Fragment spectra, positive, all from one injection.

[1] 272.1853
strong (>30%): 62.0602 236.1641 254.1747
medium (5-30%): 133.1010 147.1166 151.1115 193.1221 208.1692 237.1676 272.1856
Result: A weak lead: NAE 12:2;O2, C14H25NO4, [M+H]+. Retention 274 s.
Annotated peaks: 62.0602: C2H8NO+; 133.1010: C10H13+; 147.1166: C11H15+; 151.1115: C10H15O+; 193.1221: C12H17O2+ (loss of C2H9NO2); 208.1692: C13H22NO+ (loss of CH2O2 + H2O); 236.1641: C14H22NO2+ (loss of 2 H2O); 254.1747: C14H24NO3+ (loss of H2O); 272.1856: C14H26NO4+ (precursor)

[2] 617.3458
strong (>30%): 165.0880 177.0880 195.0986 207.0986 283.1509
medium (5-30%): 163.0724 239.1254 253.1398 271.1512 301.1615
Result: Tentative composition C23H45N12O8+. Retention 285 s.
Possible structures for C23H44N12O8 [M+H]+ (probability): COCN(COC)c1nc(NCNc2nc(N(COC)COC)nc(N(COC)COC)n2)nc(N(COC)COC)n1, p=0.21; not listed, p=0.79
Annotated peaks: 163.0724: C6H7N6+; 165.0880: C6H9N6+; 177.0880: C7H9N6+; 195.0986: C7H11N6O+; 207.0986: C8H11N6O+; 239.1254: C9H15N6O2+; 271.1512: C10H19N6O3+; 283.1509: C11H19N6O3+; 301.1615: C11H21N6O4+

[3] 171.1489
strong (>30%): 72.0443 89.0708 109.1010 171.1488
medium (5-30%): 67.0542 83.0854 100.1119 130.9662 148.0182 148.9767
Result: Likely formula C9H18N2O ([M+H]+, ion C9H19N2O+). Retention 286 s.
Annotated peaks: 67.0542: C5H7+; 72.0443: C3H6NO+ (loss of C6H13N); 83.0854: C6H11+ (loss of C3H8N2O); 89.0708: C3H9N2O+ (loss of C6H10); 100.1119: C6H14N+ (loss of C3H5NO); 109.1010: C8H13+ (loss of CH6N2O); 171.1488: C9H19N2O+ (precursor)

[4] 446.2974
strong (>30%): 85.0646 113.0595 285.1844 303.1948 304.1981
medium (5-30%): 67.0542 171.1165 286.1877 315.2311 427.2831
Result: Likely formula C27H40O5 ([M+H]+, ion C27H41O5+). The selected precursor is its M+1 isotope peak. Retention 271 s.

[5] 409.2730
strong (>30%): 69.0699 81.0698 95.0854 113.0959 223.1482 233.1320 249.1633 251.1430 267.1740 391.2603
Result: The ion is C27H37O3+. This scan alone may not settle the call. Retention 283 s.
Annotated peaks: 69.0699: C5H9+; 81.0698: C6H9+; 95.0854: C7H11+; 113.0959: C7H13O+; 223.1482: C17H19+; 233.1320: C18H17+; 249.1633: C19H21+; 251.1430: C18H19O+; 267.1740: C19H23O+

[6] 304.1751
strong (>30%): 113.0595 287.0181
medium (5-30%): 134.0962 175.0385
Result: Tentative composition C14H26NO6+. Much of the strong signal is not assigned to this ion. Retention 277 s.

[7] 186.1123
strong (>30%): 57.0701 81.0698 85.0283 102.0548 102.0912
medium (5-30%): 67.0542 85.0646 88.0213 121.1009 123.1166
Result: Likely formula C9H15NO3 ([M+H]+, ion C9H16NO3+). Retention 285 s.
Possible structures for C9H15NO3 [M+H]+ (probability): CC(=O)CC(=O)NC(=O)CC(C)C (in silico), p=0.07; 2-methyl-N-(3-oxobutanoyl)butanamide, CCC(C)C(=O)NC(=O)CC(C)=O, p=0.06; N-(3-oxobutanoyl)pentanamide, CCCCC(=O)NC(=O)CC(C)=O, p=0.04; not listed, p=0.83
Annotated peaks: 57.0701: C4H9+; 67.0542: C5H7+; 81.0698: C6H9+; 85.0283: C4H5O2+; 85.0646: C5H9O+; 102.0548: C4H8NO2+ (loss of C5H8O); 102.0912: C5H12NO+ (loss of C4H4O2)

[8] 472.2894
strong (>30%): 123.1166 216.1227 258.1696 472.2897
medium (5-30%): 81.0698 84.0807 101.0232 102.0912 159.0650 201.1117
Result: Tentative composition C24H42NO8+. This scan alone may not settle the call. Retention 272 s.
Annotated peaks: 81.0698: C6H9+; 84.0807: C5H10N+; 101.0232: C4H5O3+; 102.0912: C5H12NO+; 123.1166: C9H15+; 159.0650: C7H11O4+; 201.1117: C10H17O4+; 216.1227: C10H18NO4+; 258.1696: C13H24NO4+; 472.2897: C24H42NO8+ (precursor)

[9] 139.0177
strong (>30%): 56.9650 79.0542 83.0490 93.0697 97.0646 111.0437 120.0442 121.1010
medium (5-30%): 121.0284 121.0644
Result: Reads as calcium adduct ion (CaC4H7N2O+). This scan alone may not settle the call. Retention 281 s.

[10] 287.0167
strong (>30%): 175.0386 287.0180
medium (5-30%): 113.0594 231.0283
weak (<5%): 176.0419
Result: Tentative composition C14H7O7+. Retention 279 s.

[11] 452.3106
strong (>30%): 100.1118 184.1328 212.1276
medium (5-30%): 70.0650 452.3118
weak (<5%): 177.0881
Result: Likely formula C24H41N3O5 ([M+H]+, ion C24H42N3O5+). Likely class: Peptidomimetics. Retention 277 s.
Annotated peaks: 70.0650: C4H8N+; 100.1118: C6H14N+; 184.1328: C10H18NO2+; 212.1276: C11H18NO3+; 452.3118: C24H42N3O5+ (precursor)

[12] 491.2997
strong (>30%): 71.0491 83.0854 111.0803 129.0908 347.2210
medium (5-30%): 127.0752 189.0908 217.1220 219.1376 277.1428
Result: Tentative composition C28H43O7+. Retention 285 s.
Annotated peaks: 71.0491: C4H7O+; 83.0854: C6H11+; 111.0803: C7H11O+; 127.0752: C7H11O2+; 129.0908: C7H13O2+; 189.0908: C12H13O2+; 217.1220: C14H17O2+; 219.1376: C14H19O2+; 277.1428: C16H21O4+; 347.2210: C21H31O4+

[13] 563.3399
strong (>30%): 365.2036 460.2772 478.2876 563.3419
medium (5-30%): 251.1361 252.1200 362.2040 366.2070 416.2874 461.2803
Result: Likely formula C27H48N4O7 ([M+Na]+, ion C27H48N4NaO7+). Retention 276 s.
Annotated peaks: 251.1361: C11H20N2NaO3+; 252.1200: C11H19NNaO4+; 362.2040: C17H29N3NaO4+; 416.2874: C22H39N3NaO3+; 460.2772: C23H39N3NaO5+; 478.2876: C23H41N3NaO6+ (loss of C4H7NO); 563.3419: C27H48N4NaO7+ (precursor)

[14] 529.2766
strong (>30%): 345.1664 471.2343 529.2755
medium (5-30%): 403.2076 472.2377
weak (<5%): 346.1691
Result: Likely formula C28H42O8 ([M+Na]+, ion C28H42NaO8+). Retention 284 s.
Annotated peaks: 345.1664: C18H26NaO5+; 403.2076: C21H32NaO6+; 471.2343: C25H36NaO7+ (loss of C3H6O); 529.2755: C28H42NaO8+ (precursor)

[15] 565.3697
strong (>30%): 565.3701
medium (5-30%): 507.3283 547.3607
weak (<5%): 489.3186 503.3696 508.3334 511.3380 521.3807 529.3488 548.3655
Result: Tentative composition C30H54NaO8+. Retention 273 s.
Annotated peaks: 503.3696: C29H52NaO5+ (loss of CH2O3); 507.3283: C27H48NaO7+ (loss of C3H6O); 521.3807: C29H54NaO6+ (loss of CO2); 547.3607: C30H52NaO7+ (loss of H2O); 565.3701: C30H54NaO8+ (precursor)

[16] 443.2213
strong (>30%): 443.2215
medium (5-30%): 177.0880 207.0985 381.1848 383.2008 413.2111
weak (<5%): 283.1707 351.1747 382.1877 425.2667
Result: Tentatively COCOCN(COC)c1nc(N(COC)COC)nc(N(COC)COC)n1 or a related isomer (C16H32N6O7, [M+Na]+). Retention 272 s.
Possible structures for C16H32N6O7 [M+Na]+ (probability): COCOCN(COC)c1nc(N(COC)COC)nc(N(COC)COC)n1, p=0.20; COCN(COC)c1nc(N(COC)COC)nc(N(COC)COCCO)n1 (in silico), p=0.04; not listed, p=0.76
Annotated peaks: 351.1747: C13H24N6NaO4+ (loss of C3H8O3); 381.1848: C14H26N6NaO5+ (loss of C2H6O2); 383.2008: C14H28N6NaO5+ (loss of C2H4O2); 413.2111: C15H30N6NaO6+ (loss of CH2O); 443.2215: C16H32N6NaO7+ (precursor)

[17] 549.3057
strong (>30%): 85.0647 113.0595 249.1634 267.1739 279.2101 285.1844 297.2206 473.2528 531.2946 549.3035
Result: Likely formula C30H44O9 ([M+H]+, ion C30H45O9+). Retention 285 s.
Annotated peaks: 85.0647: C5H9O+; 113.0595: C6H9O2+; 249.1634: C19H21+; 267.1739: C19H23O+; 279.2101: C21H27+; 285.1844: C19H25O2+; 297.2206: C21H29O+; 473.2528: C27H37O7+ (loss of C3H8O2); 531.2946: C30H43O8+ (loss of H2O); 549.3035: C30H45O9+ (precursor)

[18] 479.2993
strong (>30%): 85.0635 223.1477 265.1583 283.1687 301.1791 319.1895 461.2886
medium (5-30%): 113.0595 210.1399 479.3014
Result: Likely formula C27H42O7 ([M+H]+, ion C27H43O7+). Likely class: Steroids and steroid derivatives. Retention 281 s.
Annotated peaks: 113.0595: C6H9O2+; 210.1399: C16H18+•; 223.1477: C17H19+; 301.1791: C19H25O3+; 319.1895: C19H27O4+; 461.2886: C27H41O6+ (loss of H2O); 479.3014: C27H43O7+ (precursor)

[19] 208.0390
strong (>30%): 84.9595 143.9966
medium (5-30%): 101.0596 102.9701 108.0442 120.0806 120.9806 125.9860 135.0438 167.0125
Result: Reads as calcium adduct ion (CaC7H10N3O2+). Retention 282 s.

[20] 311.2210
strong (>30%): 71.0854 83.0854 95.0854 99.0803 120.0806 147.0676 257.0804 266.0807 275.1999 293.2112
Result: Mass differences fit H2O to 293.2112, 2 H2O to 275.1999. By mass alone: 120.0806 C8H10N+, 99.0803 C6H11O+, 95.0854 C7H11+, 83.0854 C6H11+, 71.0854 C5H11+. Formula: undetermined. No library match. Retention 288 s.

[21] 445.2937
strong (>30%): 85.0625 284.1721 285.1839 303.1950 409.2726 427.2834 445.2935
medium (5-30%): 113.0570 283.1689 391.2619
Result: Likely formula C27H40O5 ([M+H]+, ion C27H41O5+). Retention 276 s.
Annotated peaks: 283.1689: C19H23O2+; 285.1839: C19H25O2+; 303.1950: C19H27O3+; 391.2619: C27H35O2+ (loss of 3 H2O); 409.2726: C27H37O3+ (loss of 2 H2O); 427.2834: C27H39O4+ (loss of H2O); 445.2935: C27H41O5+ (precursor)

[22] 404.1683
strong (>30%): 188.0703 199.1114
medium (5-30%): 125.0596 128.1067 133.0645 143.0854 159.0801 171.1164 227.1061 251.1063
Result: Tentative composition C21H26NO7+. This scan alone may not settle the call. Retention 266 s.
Annotated peaks: 125.0596: C7H9O2+; 128.1067: C7H14NO+; 133.0645: C9H9O+; 143.0854: C11H11+; 159.0801: C11H11O+; 171.1164: C13H15+; 188.0703: C11H10NO2+; 199.1114: C14H15O+; 227.1061: C15H15O2+; 251.1063: C17H15O2+

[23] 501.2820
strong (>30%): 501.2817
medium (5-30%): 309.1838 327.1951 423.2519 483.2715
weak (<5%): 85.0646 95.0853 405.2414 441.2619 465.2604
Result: Tentative composition C27H42NaO7+. Retention 265 s.
Annotated peaks: 85.0646: C5H9O+; 95.0853: C7H11+; 327.1951: C21H27O3+; 405.2414: C27H33O3+ (loss of H9NaO4); 423.2519: C27H35O4+ (loss of H7NaO3); 483.2715: C27H40NaO6+ (loss of H2O); 501.2817: C27H42NaO7+ (precursor)

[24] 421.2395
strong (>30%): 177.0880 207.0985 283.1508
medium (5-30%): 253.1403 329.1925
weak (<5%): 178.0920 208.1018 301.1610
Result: Likely COCOCN(COC)c1nc(N(COC)COC)nc(N(COC)COC)n1 (C16H32N6O7, [M+H]+). Retention 272 s.
Possible structures for C16H32N6O7 [M+H]+ (probability): COCOCN(COC)c1nc(N(COC)COC)nc(N(COC)COC)n1, p=0.76; not listed, p=0.24
Annotated peaks: 177.0880: C7H9N6+; 207.0985: C8H11N6O+; 301.1610: C11H21N6O4+; 329.1925: C13H25N6O4+ (loss of C3H8O3)

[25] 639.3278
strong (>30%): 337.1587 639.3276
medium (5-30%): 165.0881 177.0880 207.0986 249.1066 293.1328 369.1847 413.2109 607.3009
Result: Mass differences fit CH4O to 607.3009. Formula: undetermined. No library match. Retention 284 s.

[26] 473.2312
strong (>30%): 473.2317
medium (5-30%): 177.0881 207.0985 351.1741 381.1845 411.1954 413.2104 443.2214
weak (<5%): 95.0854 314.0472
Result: Mass differences fit CH2O to 443.2214, C2H4O2 to 413.2104. By mass alone: 95.0854 C7H11+. Formula: undetermined. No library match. Retention 282 s.

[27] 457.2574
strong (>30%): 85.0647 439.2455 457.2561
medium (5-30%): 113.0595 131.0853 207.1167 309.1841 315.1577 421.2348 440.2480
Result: The ion is C27H37O6+. Retention 268 s.
Annotated peaks: 85.0647: C5H9O+; 113.0595: C6H9O2+; 131.0853: C10H11+; 207.1167: C16H15+; 309.1841: C21H25O2+; 315.1577: C19H23O4+; 457.2561: C27H37O6+ (precursor)

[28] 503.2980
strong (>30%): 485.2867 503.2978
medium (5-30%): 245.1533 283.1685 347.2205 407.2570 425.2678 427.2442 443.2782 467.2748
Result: Tentative composition C29H43O7+. This scan alone may not settle the call. Retention 277 s.
Annotated peaks: 245.1533: C16H21O2+; 283.1685: C19H23O2+; 347.2205: C21H31O4+; 407.2570: C27H35O3+ (loss of C2H8O4); 425.2678: C27H37O4+ (loss of C2H6O3); 443.2782: C27H39O5+ (loss of C2H4O2); 503.2978: C29H43O7+ (precursor)

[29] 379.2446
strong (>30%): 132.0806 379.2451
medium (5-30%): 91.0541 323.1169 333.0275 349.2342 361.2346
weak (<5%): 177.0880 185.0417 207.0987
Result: Tentative composition C20H36NaO5+. This scan alone may not settle the call. Retention 268 s.

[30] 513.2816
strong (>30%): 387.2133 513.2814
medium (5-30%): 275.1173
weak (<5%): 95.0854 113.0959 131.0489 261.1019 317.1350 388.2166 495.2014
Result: Likely formula C28H42O7 ([M+Na]+, ion C28H42NaO7+). Retention 284 s.
Annotated peaks: 95.0854: C7H11+; 113.0959: C7H13O+; 131.0489: C9H7O+; 317.1350: C16H22NaO5+; 387.2133: C21H32NaO5+; 513.2814: C28H42NaO7+ (precursor)

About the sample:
Organism or sample type: Alternaria
Mass spectrometer: Q Exactive
Study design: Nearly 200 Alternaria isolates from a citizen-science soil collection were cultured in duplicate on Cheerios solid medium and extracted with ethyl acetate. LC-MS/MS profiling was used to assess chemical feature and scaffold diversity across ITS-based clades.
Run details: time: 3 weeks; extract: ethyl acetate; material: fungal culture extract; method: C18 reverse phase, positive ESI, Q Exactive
Study: Chemical and Genetic Fungal Diversity
Keywords: LCMS, ALTERNARIA
